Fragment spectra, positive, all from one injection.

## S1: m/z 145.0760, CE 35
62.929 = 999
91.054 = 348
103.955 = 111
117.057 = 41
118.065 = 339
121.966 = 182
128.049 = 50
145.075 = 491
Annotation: Likely formula C9H8N2 ([M+H]+, ion C9H9N2+). Some main peaks are unassigned, so the spectrum may be mixed. RT 2.6 min.

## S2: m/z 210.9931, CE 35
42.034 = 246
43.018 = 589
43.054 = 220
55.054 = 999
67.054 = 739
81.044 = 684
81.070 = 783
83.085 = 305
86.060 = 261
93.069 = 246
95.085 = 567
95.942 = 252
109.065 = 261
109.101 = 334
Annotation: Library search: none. No confident formula. RT 2.6 min.

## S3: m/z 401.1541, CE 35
85.028 = 89 = C4H5O2+
137.059 = 40 = C8H9O2+
150.037 = 173 = C8H8NS+
178.032 = 999 = C9H8NOS+
207.058 = 51 = C10H11N2OS+
Annotation: [M+H]+ of C21H24N2O4S; best candidate, uncertain: N-Desmethyl Diltiazem, CNCCN1C(=O)C(OC(C)=O)C(c2ccc(OC)cc2)Sc2ccccc21. Likely class: Benzothiazepines. RT 2.6 min.
Ranked candidates for C21H24N2O4S [M+H]+: N-Desmethyl Diltiazem, CNCCN1C(=O)C(OC(C)=O)C(c2ccc(OC)cc2)Sc2ccccc21 (66%); something else (34%)

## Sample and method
Sample origin: Homo sapiens
MS platform: Thermo Orbitrap Fusion Lumos Tribrid
Treatment: CD19 CAR T cell therapy
Time: day 28 after CAR T infusion
Material: bone marrow serum
Method: HILIC positive
Clinical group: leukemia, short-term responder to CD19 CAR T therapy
Sample: sample source: Bone marrow serum
Study: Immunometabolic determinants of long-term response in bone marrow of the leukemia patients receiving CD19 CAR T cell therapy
